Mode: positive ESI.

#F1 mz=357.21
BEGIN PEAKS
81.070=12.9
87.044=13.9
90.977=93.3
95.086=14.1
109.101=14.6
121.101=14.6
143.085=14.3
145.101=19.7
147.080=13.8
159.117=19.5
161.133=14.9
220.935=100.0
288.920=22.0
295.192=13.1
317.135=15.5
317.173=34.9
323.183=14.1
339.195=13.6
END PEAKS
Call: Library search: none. No confident formula. Fragments with one fitting formula: 161.133 C12H17+, 159.117 C12H15+, 145.101 C11H13+, 143.085 C11H11+, 121.101 C9H13+, 109.101 C8H13+, 95.086 C7H11+, 87.044 C4H7O2+, 81.070 C6H9+. RT = 477 s

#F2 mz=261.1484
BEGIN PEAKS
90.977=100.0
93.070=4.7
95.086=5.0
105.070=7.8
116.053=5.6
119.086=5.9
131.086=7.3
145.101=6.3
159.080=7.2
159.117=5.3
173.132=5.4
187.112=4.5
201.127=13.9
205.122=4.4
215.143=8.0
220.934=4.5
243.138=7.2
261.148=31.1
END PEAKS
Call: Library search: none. No confident formula. Fragments with one fitting formula: 173.132 C13H17+, 159.117 C12H15+, 145.101 C11H13+, 131.086 C10H11+, 119.086 C9H11+, 105.070 C8H9+. RT = 478 s

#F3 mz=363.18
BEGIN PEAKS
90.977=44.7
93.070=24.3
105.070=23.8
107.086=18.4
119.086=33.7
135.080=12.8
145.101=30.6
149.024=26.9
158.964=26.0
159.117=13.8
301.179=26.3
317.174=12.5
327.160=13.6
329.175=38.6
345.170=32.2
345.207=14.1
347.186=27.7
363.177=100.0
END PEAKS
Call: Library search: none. No confident formula. Fragments with one fitting formula: 159.117 C12H15+, 145.101 C11H13+, 119.086 C9H11+, 107.086 C8H11+, 105.070 C8H9+, 93.070 C7H9+. RT = 480 s

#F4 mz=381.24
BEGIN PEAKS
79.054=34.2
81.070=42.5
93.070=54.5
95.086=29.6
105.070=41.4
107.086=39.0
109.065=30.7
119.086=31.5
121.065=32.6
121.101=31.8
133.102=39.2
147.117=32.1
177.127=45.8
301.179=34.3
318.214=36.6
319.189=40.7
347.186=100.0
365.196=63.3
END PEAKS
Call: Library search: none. No confident formula. Fragments with one fitting formula: 147.117 C11H15+, 133.102 C10H13+, 121.101 C9H13+, 119.086 C9H11+, 107.086 C8H11+, 105.070 C8H9+, 95.086 C7H11+, 93.070 C7H9+, 81.070 C6H9+, 79.054 C6H7+. RT = 481 s

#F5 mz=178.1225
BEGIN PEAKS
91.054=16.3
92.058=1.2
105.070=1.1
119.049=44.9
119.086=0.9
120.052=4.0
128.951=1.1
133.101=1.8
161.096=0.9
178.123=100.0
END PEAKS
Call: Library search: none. No confident formula. Fragments with one fitting formula: 91.054 C7H7+. Often a marker: 91.054 (benzyl or tropylium); isomers are possible. RT = 482 s

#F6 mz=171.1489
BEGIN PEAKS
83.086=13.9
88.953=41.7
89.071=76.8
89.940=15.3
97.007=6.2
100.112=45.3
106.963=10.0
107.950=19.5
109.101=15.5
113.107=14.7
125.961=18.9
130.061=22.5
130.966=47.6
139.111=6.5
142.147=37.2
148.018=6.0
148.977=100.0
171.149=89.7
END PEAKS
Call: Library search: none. No confident formula. Fragments with one fitting formula: 113.107 C6H13N2+, 109.101 C8H13+, 100.112 C6H14N+, 89.071 C3H9N2O+, 83.086 C6H11+. RT = 482 s

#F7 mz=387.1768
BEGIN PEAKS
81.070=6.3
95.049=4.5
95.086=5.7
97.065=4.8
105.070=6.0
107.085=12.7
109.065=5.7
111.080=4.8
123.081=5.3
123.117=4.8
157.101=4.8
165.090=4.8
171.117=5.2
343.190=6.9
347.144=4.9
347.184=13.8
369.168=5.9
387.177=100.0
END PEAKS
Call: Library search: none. No confident formula. Fragments with one fitting formula: 171.117 C13H15+, 157.101 C12H13+, 123.117 C9H15+, 123.081 C8H11O+, 107.085 C8H11+, 105.070 C8H9+, 95.086 C7H11+, 81.070 C6H9+. RT = 483 s

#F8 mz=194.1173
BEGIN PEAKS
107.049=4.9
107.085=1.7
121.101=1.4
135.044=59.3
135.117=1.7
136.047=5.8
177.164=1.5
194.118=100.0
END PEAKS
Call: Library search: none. No confident formula. RT = 484 s

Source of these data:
Source given for the study: environmental samples
Mass spectrometer: Q Exactive
Preparation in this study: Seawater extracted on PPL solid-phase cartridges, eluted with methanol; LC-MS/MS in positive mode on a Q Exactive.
Material: seawater dissolved organic matter
Extract: PPL solid-phase extraction
Method: positive mode
Title: Marine DOM Hawaii K-Bay Survey
MassIVE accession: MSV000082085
